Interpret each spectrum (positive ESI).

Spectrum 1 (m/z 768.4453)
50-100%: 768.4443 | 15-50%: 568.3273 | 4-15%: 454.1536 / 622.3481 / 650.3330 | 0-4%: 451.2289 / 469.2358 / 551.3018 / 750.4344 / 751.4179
Mass differences fit NH3 to 751.4179, H2O to 750.4344. No confident formula. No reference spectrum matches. tR 51 s.

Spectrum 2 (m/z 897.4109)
50-100%: 335.0750 | 15-50%: 98.9842 [H4O4P+] / 173.0213 [C3H10O6P+] / 261.0378 [C6H14O9P+] | 4-15%: 98.9904 / 127.0389 [C6H7O3+] / 296.0884 / 422.2578 / 721.3864 [C31H61O18+] / 856.5396
Tentative composition C37H70O22P+. tR 398 s.
Ranked candidates for C37H69O22P [M+H]+: LPIM2(16:0/0:0), CCCCCCCCCCCCCCCC(=O)OCC(O)COP(=O)(O)OC1C(OC2OC(CO)C(O)C(O)C2O)C(O)C(O)C(O)C1OC1OC(CO)C(O)C(O)C1O: 0.37 | something else: 0.63

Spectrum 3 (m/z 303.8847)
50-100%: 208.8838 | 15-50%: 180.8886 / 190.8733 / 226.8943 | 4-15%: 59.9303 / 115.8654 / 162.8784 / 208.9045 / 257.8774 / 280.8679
Reads as inorganic or metal-containing ion. tR 395 s.

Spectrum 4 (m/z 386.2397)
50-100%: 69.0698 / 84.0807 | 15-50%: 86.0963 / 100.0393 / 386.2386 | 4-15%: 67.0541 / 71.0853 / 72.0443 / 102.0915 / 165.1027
Fragments with one fitting formula: 165.1027 C9H13N2O+, 102.0915 C5H12NO+, 100.0393 C4H6NO2+, 86.0963 C5H12N+, 84.0807 C5H10N+, 72.0443 C3H6NO+, 71.0853 C5H11+, 69.0698 C5H9+, 67.0541 C5H7+. Candidate ion formulas, none certain: C17H32N5O5+, score 0.19. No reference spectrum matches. tR 484 s.

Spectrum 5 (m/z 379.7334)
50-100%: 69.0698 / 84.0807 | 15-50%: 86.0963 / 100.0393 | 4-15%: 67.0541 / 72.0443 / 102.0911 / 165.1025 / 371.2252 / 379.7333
Fragments with one fitting formula: 165.1025 C9H13N2O+, 100.0393 C4H6NO2+, 86.0963 C5H12N+, 84.0807 C5H10N+, 72.0443 C3H6NO+, 69.0698 C5H9+, 67.0541 C5H7+. No confident formula. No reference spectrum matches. tR 454 s.

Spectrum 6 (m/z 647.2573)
50-100%: 349.0073 | 15-50%: 299.2594 [C18H35O3+] | 4-15%: 176.9930 [C3H7NaO5P+] / 195.0035 [C3H9NaO6P+] / 216.8137 / 243.2336 / 256.9594 [C3H8NaO8P2+] / 330.9960 / 349.0530 / 412.0995
C24H50NaO14P2+; most likely C24H50O14P2 as [M+Na]+. No structure assigned. tR 458 s.
Ranked candidates for C24H50O14P2 [M+Na]+: CCC(C)CCCCCCCCCCC(=O)OCC(O)COP(=O)(O)OCC(O)COP(=O)(O)OCC(O)CO (in silico): 0.14 | CCCCCCCCCCCCCCC(=O)OCC(O)COP(=O)(O)OCC(O)COP(=O)(O)OCC(O)CO (in silico): 0.04 | something else: 0.82

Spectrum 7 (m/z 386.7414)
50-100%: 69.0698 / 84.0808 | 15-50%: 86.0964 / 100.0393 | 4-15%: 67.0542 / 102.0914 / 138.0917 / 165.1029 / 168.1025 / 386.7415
Fragments with one fitting formula: 168.1025 C9H14NO2+, 138.0917 C8H12NO+, 102.0914 C5H12NO+, 100.0393 C4H6NO2+, 86.0964 C5H12N+, 84.0808 C5H10N+, 69.0698 C5H9+, 67.0542 C5H7+. No confident formula. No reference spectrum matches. tR 485 s.

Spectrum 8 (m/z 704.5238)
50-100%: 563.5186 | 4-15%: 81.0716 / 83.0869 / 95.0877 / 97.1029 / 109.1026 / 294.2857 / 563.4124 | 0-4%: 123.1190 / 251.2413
C38H75NO8P+; most likely C38H74NO8P as [M+H]+. No structure assigned. Class: Glycerophospholipids. tR 435 s.
Ranked candidates for C38H74NO8P [M+H]+: CCCCCCCCCCCCCCCC(=O)OCC(COP(=O)(O)OCCN)OC(=O)CCCCCCCC1CC1CCCCCC: 0.11 | CCCCCCCCCCCCCCCC(=O)OC(COC(=O)CCCCCCCC1CC1CCCCCC)COP(=O)(O)OCCN: 0.05 | something else: 0.84

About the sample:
Mass spectrometer: Orbitrap ID-X
Run type: blank
Method: Orbitrap ID-X LC-MS/MS
Data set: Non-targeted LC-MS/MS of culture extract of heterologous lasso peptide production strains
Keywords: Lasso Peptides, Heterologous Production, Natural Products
